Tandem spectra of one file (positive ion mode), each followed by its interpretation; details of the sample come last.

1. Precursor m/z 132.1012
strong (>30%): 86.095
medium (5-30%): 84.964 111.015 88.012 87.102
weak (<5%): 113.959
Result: Likely formula C6H13NO2 ([M+H]+, ion C6H14NO2+). Class: Carboxylic acids and derivatives. This scan alone may not settle the call. Retention 36 s.
Annotated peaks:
- m/z 86.095 C5H12N+ (loss of CH2O2)
Structure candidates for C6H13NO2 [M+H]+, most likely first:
- Isoleucine, CCC(C)C(N)C(=O)O (17%)
- Leucine, CC(C)CC(N)C(=O)O (5%)
- not listed (78%)

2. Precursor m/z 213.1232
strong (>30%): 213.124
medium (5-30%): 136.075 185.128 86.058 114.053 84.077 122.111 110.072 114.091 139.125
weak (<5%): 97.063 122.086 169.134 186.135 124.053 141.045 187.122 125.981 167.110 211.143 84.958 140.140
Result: Likely formula C10H16N2O3 ([M+H]+, ion C10H17N2O3+). Retention 46 s.

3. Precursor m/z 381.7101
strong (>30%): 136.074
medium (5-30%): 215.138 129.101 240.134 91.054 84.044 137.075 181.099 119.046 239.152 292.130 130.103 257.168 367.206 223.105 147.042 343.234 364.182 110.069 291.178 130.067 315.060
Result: Low-mass fragments fit 91.054 C7H7+, 84.044 C4H6NO+. Possible markers: 91.054 (benzyl or tropylium). Retention 40 s.

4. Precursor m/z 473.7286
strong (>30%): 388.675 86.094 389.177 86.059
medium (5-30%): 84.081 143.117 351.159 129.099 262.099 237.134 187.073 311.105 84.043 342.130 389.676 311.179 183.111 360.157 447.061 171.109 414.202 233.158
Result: Low-mass fragments fit 84.081 C5H10N+. Possible markers: 84.081 (lysine or pipecolate immonium). Retention 34 s.

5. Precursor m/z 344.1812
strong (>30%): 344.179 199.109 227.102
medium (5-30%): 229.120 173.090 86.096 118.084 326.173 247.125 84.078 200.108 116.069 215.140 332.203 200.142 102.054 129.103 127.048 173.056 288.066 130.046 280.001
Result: Likely formula C15H25N3O6 ([M+H]+, ion C15H26N3O6+). Retention 43 s.
Annotated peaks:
- m/z 86.096 C5H12N+
- m/z 102.054 C4H8NO2+
- m/z 173.056 C6H9N2O4+ (loss of C9H17NO2)
- m/z 199.109 C12H13N3+•
- m/z 200.108 C13H14NO+ (loss of C2H12N2O5)
- m/z 200.142 C14H18N+ (loss of CH8N2O6)
- m/z 215.140 C10H19N2O3+ (loss of C5H7NO3)
- m/z 227.102 C10H15N2O4+ (loss of C5H11NO2)
- m/z 229.120 C13H15N3O+•
- m/z 326.173 C15H24N3O5+ (loss of H2O)
- m/z 344.179 C15H26N3O6+ (precursor)
Structure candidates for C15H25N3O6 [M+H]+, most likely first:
- Pro-Glu-Val, CC(C)C(NC(=O)C(CCC(=O)O)NC(=O)C1CCCN1)C(=O)O (15%)
- not listed (85%)

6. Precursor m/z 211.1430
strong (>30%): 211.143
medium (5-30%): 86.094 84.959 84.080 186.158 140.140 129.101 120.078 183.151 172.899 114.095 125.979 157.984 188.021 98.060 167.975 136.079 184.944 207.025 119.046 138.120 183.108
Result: The ion is C11H19N2O2+. This scan alone may not settle the call. Retention 48 s.

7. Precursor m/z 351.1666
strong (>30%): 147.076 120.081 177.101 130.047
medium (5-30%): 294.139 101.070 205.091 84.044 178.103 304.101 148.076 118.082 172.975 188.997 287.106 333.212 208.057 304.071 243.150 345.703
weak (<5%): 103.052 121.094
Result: Likely Gly-Phe-Gln, NCC(=O)NC(Cc1ccccc1)C(=O)NC(CCC(N)=O)C(=O)O or a close isomer (C16H22N4O5, [M+H]+). Class: Carboxylic acids and derivatives. Retention 37 s.
Annotated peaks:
- m/z 84.044 C4H6NO+
- m/z 101.070 C4H9N2O+
- m/z 120.081 C8H10N+
- m/z 147.076 C5H11N2O3+
- m/z 148.076 C9H10NO+
- m/z 177.101 C10H13N2O+ (loss of C6H10N2O4)
- m/z 205.091 C6H13N4O4+ (loss of C10H10O)
- m/z 243.150 C15H19N2O+ (loss of CH4N2O4)
Structure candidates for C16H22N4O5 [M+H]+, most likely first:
- Gly-Phe-Gln, NCC(=O)NC(Cc1ccccc1)C(=O)NC(CCC(N)=O)C(=O)O (71%)
- not listed (29%)

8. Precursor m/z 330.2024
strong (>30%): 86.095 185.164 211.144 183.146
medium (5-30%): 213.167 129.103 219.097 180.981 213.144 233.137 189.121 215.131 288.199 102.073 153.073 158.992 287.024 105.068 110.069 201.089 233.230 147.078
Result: Best ion formula, uncertain: C15H28N3O5+. Retention 41 s.
Annotated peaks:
- m/z 86.095 C5H12N+
- m/z 129.103 C6H13N2O+
- m/z 147.078 C8H9N3+•
- m/z 185.164 C10H21N2O+ (loss of C5H7NO4)
- m/z 201.089 C13H13O2+ (loss of C2H15N3O3)
- m/z 211.144 C11H19N2O2+ (loss of C4H9NO3)
- m/z 215.131 C14H17NO+•
- m/z 219.097 C8H15N2O5+ (loss of C7H13N)
- m/z 233.137 C11H21O5+ (loss of C4H7N3)

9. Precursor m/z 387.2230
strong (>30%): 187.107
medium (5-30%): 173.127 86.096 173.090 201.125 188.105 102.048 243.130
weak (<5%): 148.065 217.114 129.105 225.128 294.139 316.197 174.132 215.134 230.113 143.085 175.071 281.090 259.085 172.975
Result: Best ion formula, uncertain: C17H31N4O6+. Retention 34 s.
Annotated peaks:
- m/z 86.096 C5H12N+
- m/z 173.090 C7H13N2O3+
- m/z 187.107 C8H15N2O3+
- m/z 188.105 C12H14NO+ (loss of C5H17N3O5)
- m/z 243.130 C6H19N4O6+ (loss of C11H12)
Structure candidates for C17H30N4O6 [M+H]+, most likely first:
- CC(C)C(NC(=O)C(N)C(C)O)C(=O)N1CCCC1C(=O)N(C)CC(=O)O (12%)
- CCC(C)C(NC(=O)C(N)CO)C(=O)N1CCCC1C(=O)NC(C)C(=O)O (in silico) (3%)
- not listed (85%)

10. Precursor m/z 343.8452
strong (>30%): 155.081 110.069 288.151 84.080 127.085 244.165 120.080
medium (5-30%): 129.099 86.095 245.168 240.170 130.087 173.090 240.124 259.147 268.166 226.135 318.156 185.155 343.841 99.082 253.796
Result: Low-mass fragments fit 130.087 C6H12NO2+, 84.080 C5H10N+. Possible markers: 84.080 (lysine or pipecolate immonium). Retention 49 s.

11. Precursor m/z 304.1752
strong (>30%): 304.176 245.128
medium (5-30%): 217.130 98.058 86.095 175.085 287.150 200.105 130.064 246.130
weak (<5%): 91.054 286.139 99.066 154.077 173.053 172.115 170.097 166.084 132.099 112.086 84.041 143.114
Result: Likely N=C(N)NCCCC1NC(=O)C(Cc2ccccc2)NC1=O or a close isomer (C15H21N5O2, [M+H]+). Class: Carboxylic acids and derivatives. Retention 50 s.
Annotated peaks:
- m/z 86.095 C5H12N+
- m/z 91.054 C7H7+
- m/z 112.086 C5H10N3+ (loss of C10H12N2O2)
- m/z 130.064 C9H8N+ (loss of C6H14N4O2)
- m/z 170.097 C12H12N+ (loss of C3H10N4O2)
- m/z 175.085 C10H11N2O+ (loss of C5H11N3O)
- m/z 200.105 C13H14NO+ (loss of C2H8N4O)
- m/z 217.130 C11H15N5+•
- m/z 245.128 C14H17N2O2+ (loss of CH5N3)
- m/z 287.150 C15H19N4O2+ (loss of NH3)
- m/z 304.176 C15H22N5O2+ (precursor)
Structure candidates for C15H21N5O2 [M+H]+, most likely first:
- N=C(N)NCCCC1NC(=O)C(Cc2ccccc2)NC1=O (73%)
- not listed (27%)

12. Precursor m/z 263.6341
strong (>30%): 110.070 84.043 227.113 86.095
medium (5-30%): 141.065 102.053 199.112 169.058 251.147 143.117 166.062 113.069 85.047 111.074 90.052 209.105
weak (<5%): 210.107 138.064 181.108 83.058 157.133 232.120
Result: No annotation. Retention 41 s.

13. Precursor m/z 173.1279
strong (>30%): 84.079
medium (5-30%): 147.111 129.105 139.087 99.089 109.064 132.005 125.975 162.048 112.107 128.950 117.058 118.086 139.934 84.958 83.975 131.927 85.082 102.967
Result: Likely formula C8H16N2O2 ([M+H]+, ion C8H17N2O2+). Much of the strong signal is not assigned to this ion. Retention 32 s.

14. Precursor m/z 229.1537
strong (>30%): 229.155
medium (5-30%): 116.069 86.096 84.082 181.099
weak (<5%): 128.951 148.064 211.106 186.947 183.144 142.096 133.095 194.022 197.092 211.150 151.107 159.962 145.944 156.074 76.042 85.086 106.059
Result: The ion is C11H21N2O3+. This scan alone may not settle the call. Retention 46 s.

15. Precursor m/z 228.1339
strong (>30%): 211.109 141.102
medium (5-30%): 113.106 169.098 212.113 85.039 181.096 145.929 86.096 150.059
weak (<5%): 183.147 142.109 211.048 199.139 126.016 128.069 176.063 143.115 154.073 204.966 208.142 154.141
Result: Likely formula C10H17N3O3 ([M+H]+, ion C10H18N3O3+). Class: Carboxylic acids and derivatives. This scan alone may not settle the call. Retention 42 s.
Annotated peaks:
- m/z 85.039 C3H5N2O+ (loss of C7H13NO2)
- m/z 86.096 C5H12N+ (loss of C5H6N2O3)
- m/z 128.069 C6H10NO2+ (loss of C4H8N2O)
- m/z 141.102 C7H13N2O+ (loss of C3H5NO2)
- m/z 181.096 C9H13N2O2+ (loss of CH5NO)
- m/z 211.109 C10H15N2O3+ (loss of NH3)
Structure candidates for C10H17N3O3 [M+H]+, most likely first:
- CC(C)CC1NC(=O)C(CC(N)=O)NC1=O (27%)
- Cordycedipeptide A, CCC(C)C1NC(=O)C(CC(N)=O)NC1=O (11%)
- not listed (62%)

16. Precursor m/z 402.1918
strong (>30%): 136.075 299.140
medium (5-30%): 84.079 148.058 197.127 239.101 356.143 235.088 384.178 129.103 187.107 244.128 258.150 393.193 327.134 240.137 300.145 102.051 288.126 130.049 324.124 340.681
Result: Low-mass fragments fit 130.049 C5H8NO3+, 129.103 C6H13N2O+. Retention 43 s.

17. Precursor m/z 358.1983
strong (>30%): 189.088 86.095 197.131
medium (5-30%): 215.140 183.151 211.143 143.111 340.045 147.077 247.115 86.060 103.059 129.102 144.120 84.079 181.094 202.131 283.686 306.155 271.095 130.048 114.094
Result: Best ion formula, uncertain: C16H28N3O6+. This scan alone may not settle the call. Retention 35 s.

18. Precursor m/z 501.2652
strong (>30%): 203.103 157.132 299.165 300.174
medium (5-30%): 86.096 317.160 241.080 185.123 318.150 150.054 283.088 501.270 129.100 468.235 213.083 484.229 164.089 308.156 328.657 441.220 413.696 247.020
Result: Likely formula C21H36N6O8 ([M+H]+, ion C21H37N6O8+). Class: Polypeptides. This scan alone may not settle the call. Retention 40 s.
Annotated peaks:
- m/z 86.096 C5H12N+
- m/z 150.054 C8H8NO2+
- m/z 283.088 C7H15N4O8+
- m/z 308.156 C10H22N5O6+ (loss of C11H15NO2)
- m/z 317.160 C15H25O7+ (loss of C6H12N6O)
- m/z 501.270 C21H37N6O8+ (precursor)

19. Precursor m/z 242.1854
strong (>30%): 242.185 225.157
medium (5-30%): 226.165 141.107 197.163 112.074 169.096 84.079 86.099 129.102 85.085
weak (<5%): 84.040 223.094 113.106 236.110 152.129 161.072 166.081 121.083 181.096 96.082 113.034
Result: The ion is C12H24N3O2+. This scan alone may not settle the call. Retention 36 s.
Annotated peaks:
- m/z 113.034 C4H5N2O2+ (loss of C8H19N)
- m/z 113.106 C6H13N2+ (loss of C6H11NO2)
- m/z 129.102 C6H13N2O+ (loss of C6H11NO)
- m/z 169.096 C8H13N2O2+ (loss of C4H11N)
- m/z 197.163 C11H21N2O+ (loss of CH3NO)
- m/z 225.157 C12H21N2O2+ (loss of NH3)
- m/z 242.185 C12H24N3O2+ (precursor)
Structure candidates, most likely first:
- H-Lys-Leu-OH, CC(C)CC(NC(=O)C(N)CCCCN)C(=O)O as [M+H-H2O]+ (18%)
- 3-(4-aminobutyl)-6-(2-methylpropyl)piperazine-2,5-dione, CC(C)CC1NC(=O)C(CCCCN)NC1=O as [M+H]+ (3%)
- not listed (79%)

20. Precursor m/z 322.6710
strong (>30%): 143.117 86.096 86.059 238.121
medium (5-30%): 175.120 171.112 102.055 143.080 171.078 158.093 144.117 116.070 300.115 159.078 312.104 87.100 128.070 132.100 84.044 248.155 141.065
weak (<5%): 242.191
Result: Low-mass fragments fit 116.070 C5H10NO2+, 102.055 C4H8NO2+, 86.096 C5H12N+, 86.059 C4H8NO+. Possible markers: 86.096 (leucine or isoleucine immonium). Retention 39 s.

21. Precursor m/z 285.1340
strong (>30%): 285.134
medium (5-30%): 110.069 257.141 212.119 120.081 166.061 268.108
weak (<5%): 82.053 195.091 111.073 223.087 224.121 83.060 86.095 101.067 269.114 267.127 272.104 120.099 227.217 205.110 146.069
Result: The ion is C15H17N4O2+. Retention 49 s.

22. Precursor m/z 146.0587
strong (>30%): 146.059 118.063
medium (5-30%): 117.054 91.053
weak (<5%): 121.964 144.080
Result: Best ion formula, uncertain: C9H8NO+. This scan alone may not settle the call. Retention 51 s.

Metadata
Source given for the study: Homo sapiens
Mass spectrometer: maXis
Preparation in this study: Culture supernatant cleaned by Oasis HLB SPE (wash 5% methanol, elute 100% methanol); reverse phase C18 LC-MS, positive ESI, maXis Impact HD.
Extract: SPE, 100% methanol elution
Material: culture supernatant
Method: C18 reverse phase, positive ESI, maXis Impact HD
Setting: aerobic
Medium: brain heart infusion broth
Strain: Klebsiella pneumoniae subsp. pneumoniae WGLW3
Title: HMP cultures full set
Tags: bacteria, cultures, gut
Accession: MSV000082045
